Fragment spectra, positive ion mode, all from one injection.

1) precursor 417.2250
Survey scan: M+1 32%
57.934 0.095 / 91.054 0.172 (C7H7+) / 111.025 0.095 / 149.024 0.204 (C8H5O3+) / 239.020 0.111 / 283.264 0.165 / 301.141 1.000 (C16H22NaO4+) / 388.849 0.101
ID: Likely formula C22H34O6 ([M+Na]+, ion C22H34NaO6+). Retention 14.4 min. CE 32.

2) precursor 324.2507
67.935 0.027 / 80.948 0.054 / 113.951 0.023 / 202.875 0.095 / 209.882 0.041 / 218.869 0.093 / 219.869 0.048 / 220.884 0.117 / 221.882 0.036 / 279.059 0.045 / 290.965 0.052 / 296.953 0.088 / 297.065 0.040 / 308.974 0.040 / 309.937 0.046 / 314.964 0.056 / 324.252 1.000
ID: Ion formula C17H35NNaO3+; adduct and structure open. Another ion of the same compound would help confirm this. The spectrum may be mixed. Retention 14.4 min. CE 32.

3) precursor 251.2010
80.948 0.081 / 81.070 0.097 (C6H9+) / 84.960 0.071 / 95.086 0.250 (C7H11+) / 98.984 0.410 / 99.080 0.079 (C6H11O+) / 107.086 0.106 (C8H11+) / 109.102 0.231 (C8H13+) / 121.101 0.144 (C9H13+) / 135.118 0.081 (C10H15+) / 139.075 0.076 (C8H11O2+) / 143.001 0.136 / 149.024 0.071 / 158.996 0.082 / 161.012 0.235 / 173.011 0.413 / 191.023 0.110 / 191.180 1.000 (C14H23+ loss of C2H4O2) / 215.180 0.124 (C16H23+ loss of 2 H2O) / 219.017 0.196 / 233.188 0.227 / 251.201 0.620 (C16H27O2+ (precursor))
ID: Tentative composition C16H27O2+. Another ion of the same compound would help confirm this. The spectrum may be mixed. Retention 14.4 min. CE 32.

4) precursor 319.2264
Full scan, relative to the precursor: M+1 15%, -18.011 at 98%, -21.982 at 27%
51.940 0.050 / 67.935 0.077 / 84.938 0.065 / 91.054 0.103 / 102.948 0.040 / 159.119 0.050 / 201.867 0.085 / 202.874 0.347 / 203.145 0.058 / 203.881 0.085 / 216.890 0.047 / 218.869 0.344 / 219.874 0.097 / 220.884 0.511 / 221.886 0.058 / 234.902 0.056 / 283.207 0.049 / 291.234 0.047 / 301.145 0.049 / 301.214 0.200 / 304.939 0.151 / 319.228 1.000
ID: Ion formula C20H31O3+; adduct and structure open. This scan alone may not settle the call. Retention 14.4 min. CE 32.

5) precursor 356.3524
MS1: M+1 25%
57.070 0.025 (C4H9+) / 72.081 0.046 (C4H10N+) / 86.096 0.029 (C5H12N+) / 100.112 0.506 (C6H14N+) / 118.123 0.085 (C6H16NO+) / 283.263 0.550 (C18H35O2+ loss of C4H11N) / 356.353 1.000 (C22H46NO2+ (precursor))
ID: [M+H]+ of C22H45NO2; probably 2-(diethylamino)ethyl hexadecanoate, CCCCCCCCCCCCCCCC(=O)OCCN(CC)CC or a near isomer. Likely class: Fatty Acyls. Retention 14.4 min. CE 32.
Ranked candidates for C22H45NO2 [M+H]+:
2-(diethylamino)ethyl hexadecanoate, CCCCCCCCCCCCCCCC(=O)OCCN(CC)CC: 0.74
something else: 0.26

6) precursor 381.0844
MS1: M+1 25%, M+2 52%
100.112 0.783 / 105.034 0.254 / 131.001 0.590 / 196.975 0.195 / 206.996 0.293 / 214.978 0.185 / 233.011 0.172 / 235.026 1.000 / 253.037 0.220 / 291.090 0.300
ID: Neutral losses: C6H10O4 to 235.026. Low-mass fragments fit 100.112 C6H14N+. Tentative formulas, best first: C17H18ClN2O6+ 0.34. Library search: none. Retention 14.4 min. CE 32.

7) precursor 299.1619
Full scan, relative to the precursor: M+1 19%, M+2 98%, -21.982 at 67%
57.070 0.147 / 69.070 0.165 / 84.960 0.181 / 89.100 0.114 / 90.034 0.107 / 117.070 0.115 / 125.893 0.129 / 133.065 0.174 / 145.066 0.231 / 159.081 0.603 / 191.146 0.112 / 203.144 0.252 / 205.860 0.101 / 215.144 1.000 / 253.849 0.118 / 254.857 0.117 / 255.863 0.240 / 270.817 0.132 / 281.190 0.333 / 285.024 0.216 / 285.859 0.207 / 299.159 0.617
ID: Ion formula C17H24NaO3+; adduct and structure open. Another ion of the same compound would help confirm this. Retention 14.4 min. CE 32.

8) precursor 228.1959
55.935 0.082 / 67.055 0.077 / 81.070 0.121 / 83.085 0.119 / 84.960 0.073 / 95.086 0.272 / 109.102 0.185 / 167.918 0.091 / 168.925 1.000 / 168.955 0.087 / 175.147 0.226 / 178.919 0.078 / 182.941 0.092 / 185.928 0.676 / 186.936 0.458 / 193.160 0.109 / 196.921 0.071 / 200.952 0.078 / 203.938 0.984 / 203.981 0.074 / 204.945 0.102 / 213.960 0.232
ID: Tentative composition C13H26NO2+. This spectrum alone may not be enough to confirm it. Much of the strong signal is not assigned to this ion. The spectrum may be mixed. Retention 14.5 min. CE 32.

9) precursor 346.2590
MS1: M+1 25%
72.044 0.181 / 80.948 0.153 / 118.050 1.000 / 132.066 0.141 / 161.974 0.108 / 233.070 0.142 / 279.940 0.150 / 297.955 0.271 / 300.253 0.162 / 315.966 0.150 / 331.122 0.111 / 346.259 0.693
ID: Neutral losses: CH2O2 to 300.253. Tentative formulas, best first: C18H36NO5+ 0.76. The first would be C18H35NO5 as [M+H]+. Assuming C18H36NO5+: fragments: 300.253 C17H34NO3+, 132.066 C5H10NO3+, 118.050 C4H8NO3+, 72.044 C3H6NO+. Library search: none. Retention 14.5 min. CE 32.

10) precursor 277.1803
55.935 0.051 / 57.070 0.105 (C4H9+) / 72.938 0.166 / 80.948 0.058 / 84.960 0.197 / 93.070 0.118 (C7H9+) / 95.085 0.050 (C7H11+) / 107.085 0.081 (C8H11+) / 133.101 0.049 (C10H13+) / 179.107 0.188 (C11H15O2+ loss of C6H10O) / 190.874 0.098 / 191.879 0.065 / 206.869 0.076 / 208.883 0.305 / 224.879 0.076 / 230.920 0.117 / 233.068 0.054 / 235.169 1.000 (C15H23O2+ loss of C2H2O) / 248.851 0.077 / 248.930 0.126 / 262.930 0.068 / 277.179 1.000 (C17H25O3+ (precursor))
ID: Tentative composition C17H25O3+. The spectrum may be mixed. Retention 14.5 min. CE 32.

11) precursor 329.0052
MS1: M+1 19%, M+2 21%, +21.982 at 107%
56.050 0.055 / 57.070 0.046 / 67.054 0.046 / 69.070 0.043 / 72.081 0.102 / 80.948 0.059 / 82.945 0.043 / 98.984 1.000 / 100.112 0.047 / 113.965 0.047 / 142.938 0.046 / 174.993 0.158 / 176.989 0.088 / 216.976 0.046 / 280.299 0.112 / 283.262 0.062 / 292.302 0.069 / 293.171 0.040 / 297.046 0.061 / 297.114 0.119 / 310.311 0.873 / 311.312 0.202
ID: Reads as inorganic or metal-containing ion. This scan alone may not settle the call. Retention 14.5 min. CE 32.

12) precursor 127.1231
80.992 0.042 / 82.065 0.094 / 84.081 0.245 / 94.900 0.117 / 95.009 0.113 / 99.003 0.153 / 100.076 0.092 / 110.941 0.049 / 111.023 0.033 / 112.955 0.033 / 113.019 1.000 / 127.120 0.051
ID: Tentative composition C7H15N2+. This spectrum alone may not be enough to confirm it. Much of the strong signal is not assigned to this ion. The spectrum may be mixed. Retention 14.5 min. CE 32.

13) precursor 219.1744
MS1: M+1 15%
57.070 0.007 (C4H9+) / 99.080 0.007 (C6H11O+) / 116.984 0.008 / 119.086 0.007 (C9H11+) / 121.101 0.012 (C9H13+ loss of C6H10O) / 133.102 0.009 (C10H13+ loss of C5H10O) / 143.000 0.013 / 158.995 0.011 / 161.011 0.028 / 161.133 0.010 (C12H17+ loss of C3H6O) / 173.011 0.022 / 173.048 0.006 / 175.148 0.005 / 187.001 0.005 / 191.056 0.008 / 203.143 0.153 (C14H19O+ loss of CH4) / 205.012 0.015 / 219.175 1.000 (C15H23O+ (precursor))
ID: Likely formula C15H22O ([M+H]+, ion C15H23O+). Retention 14.5 min. CE 32.

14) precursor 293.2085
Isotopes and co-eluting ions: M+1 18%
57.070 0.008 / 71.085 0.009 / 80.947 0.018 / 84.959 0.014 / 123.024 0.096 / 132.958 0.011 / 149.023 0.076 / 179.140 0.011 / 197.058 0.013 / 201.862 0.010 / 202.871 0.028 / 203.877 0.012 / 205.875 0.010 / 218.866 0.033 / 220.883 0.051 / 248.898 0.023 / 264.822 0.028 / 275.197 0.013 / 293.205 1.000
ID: Reads as inorganic or metal-containing ion. This scan alone may not settle the call. Retention 14.5 min. CE 32.

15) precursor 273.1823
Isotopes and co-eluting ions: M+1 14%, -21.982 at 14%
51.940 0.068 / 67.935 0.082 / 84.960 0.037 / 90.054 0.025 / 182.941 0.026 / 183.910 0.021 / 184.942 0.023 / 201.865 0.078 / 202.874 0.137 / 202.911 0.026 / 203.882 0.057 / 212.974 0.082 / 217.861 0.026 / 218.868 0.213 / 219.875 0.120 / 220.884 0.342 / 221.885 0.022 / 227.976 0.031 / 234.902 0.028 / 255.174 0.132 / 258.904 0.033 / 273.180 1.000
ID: Reads as inorganic or metal-containing ion. Retention 14.5 min. CE 32.

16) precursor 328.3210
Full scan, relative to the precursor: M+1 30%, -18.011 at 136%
56.050 0.049 (C3H6N+) / 57.070 0.055 (C4H9+) / 67.054 0.035 / 69.071 0.040 (C5H9+) / 72.081 0.069 (C4H10N+) / 72.936 0.042 / 80.948 0.074 / 83.086 0.037 / 97.102 0.040 (C7H13+) / 98.984 0.683 / 100.112 0.038 / 174.993 0.117 / 176.989 0.044 / 251.926 0.037 / 280.298 0.108 / 283.268 0.044 / 291.729 0.035 / 292.302 0.099 / 297.042 0.060 / 297.119 0.045 / 310.310 1.000 (C20H40NO+ loss of H2O) / 328.320 0.132 (C20H42NO2+ (precursor))
ID: Likely formula C20H41NO2 ([M+H]+, ion C20H42NO2+). Retention 14.5 min. CE 32.
Ranked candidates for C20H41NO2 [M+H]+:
N,N-Dimethylsphingosine, CCCCCCCCCCCCCC=CC(O)C(CO)N(C)C: 0.24
2-(ethylamino)octadec-4-ene-1,3-diol, CCCCCCCCCCCCCC=CC(O)C(CO)NCC: 0.13
2-(methylamino)nonadec-4-ene-1,3-diol, CCCCCCCCCCCCCCC=CC(O)C(CO)NC: 0.07
3-amino-5-methylnonadec-5-ene-1,4-diol, CCCCCCCCCCCCCC=C(C)C(O)C(N)CCO: 0.06
something else: 0.50

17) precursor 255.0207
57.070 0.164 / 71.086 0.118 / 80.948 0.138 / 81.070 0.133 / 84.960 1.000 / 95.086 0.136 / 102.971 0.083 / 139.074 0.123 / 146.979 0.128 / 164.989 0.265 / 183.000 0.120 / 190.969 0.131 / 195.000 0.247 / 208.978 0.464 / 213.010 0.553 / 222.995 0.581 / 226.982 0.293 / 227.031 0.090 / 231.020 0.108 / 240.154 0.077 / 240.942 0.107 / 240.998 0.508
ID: Reads as calcium adduct ion (CaC6H15O6S+). The spectrum may be mixed. Retention 14.5 min. CE 32.

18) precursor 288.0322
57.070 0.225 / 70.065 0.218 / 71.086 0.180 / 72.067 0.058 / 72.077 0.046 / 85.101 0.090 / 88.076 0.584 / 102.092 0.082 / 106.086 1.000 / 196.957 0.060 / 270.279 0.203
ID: Low-mass fragments fit 85.101 C6H13+, 71.086 C5H11+, 70.065 C4H8N+, 57.070 C4H9+. Often a marker: 70.065 (proline immonium); isomers are possible. No formula scored well. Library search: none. The spectrum may be mixed. Retention 14.5 min. CE 32.

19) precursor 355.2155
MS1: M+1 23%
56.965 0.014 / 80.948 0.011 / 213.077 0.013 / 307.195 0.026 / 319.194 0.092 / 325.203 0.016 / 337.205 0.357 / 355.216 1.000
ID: Neutral losses: H2O to 337.205, 2 H2O to 319.194. No formula scored well. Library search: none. Retention 14.5 min. CE 32.

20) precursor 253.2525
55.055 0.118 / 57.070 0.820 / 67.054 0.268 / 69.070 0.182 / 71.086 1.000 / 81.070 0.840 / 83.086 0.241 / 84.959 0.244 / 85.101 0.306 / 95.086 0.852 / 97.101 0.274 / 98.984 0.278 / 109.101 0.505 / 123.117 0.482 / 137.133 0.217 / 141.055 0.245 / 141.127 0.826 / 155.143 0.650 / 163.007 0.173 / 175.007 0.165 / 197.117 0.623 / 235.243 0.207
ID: Tentative formulas, best first: C17H33O+ 0.94. Assuming C17H33O+: fragments: 155.143 C10H19O+, 141.127 C9H17O+, 137.133 C10H17+, 123.117 C9H15+, 109.101 C8H13+, 97.101 C7H13+, 95.086 C7H11+, 85.101 C6H13+, 83.086 C6H11+, 81.070 C6H9+, 71.086 C5H11+, 69.070 C5H9+, 67.054 C5H7+, 57.070 C4H9+, 55.055 C4H7+. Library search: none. The spectrum may be mixed. Retention 14.5 min. CE 32.

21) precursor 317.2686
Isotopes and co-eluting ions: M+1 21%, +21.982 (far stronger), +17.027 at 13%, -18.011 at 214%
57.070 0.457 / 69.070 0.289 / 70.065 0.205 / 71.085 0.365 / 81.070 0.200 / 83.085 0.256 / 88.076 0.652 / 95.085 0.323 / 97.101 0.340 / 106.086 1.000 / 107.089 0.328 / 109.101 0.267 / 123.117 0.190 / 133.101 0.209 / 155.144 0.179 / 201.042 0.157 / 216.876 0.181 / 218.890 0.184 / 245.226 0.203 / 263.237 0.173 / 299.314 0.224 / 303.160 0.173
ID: Neutral losses: 3 H2O to 263.237. Low-mass fragments fit 109.101 C8H13+, 106.086 C4H12NO2+, 95.085 C7H11+, 88.076 C4H10NO+, 83.085 C6H11+, 81.070 C6H9+, 71.085 C5H11+, 70.065 C4H8N+, 69.070 C5H9+, 57.070 C4H9+. Often a marker: 70.065 (proline immonium); isomers are possible. No formula scored well. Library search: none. Retention 14.5 min. CE 32.

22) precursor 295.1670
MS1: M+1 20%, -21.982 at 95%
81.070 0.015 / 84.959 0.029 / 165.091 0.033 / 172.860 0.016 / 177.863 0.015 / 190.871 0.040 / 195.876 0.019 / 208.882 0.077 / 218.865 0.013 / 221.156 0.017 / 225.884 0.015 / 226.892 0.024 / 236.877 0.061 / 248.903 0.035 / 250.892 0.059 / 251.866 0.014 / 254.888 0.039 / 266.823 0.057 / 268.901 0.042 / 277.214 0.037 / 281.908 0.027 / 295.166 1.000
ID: Ion formula C18H24NaO2+; adduct and structure open. Another ion of the same compound would help confirm this. Retention 14.5 min. CE 32.

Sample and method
Organism: Homo sapiens
Mass spectrometer: Thermo Q Exactive HF-X Orbitrap
Clinical group: low semen quality
Material: seminal plasma
Birth outcome: Not-live birth
This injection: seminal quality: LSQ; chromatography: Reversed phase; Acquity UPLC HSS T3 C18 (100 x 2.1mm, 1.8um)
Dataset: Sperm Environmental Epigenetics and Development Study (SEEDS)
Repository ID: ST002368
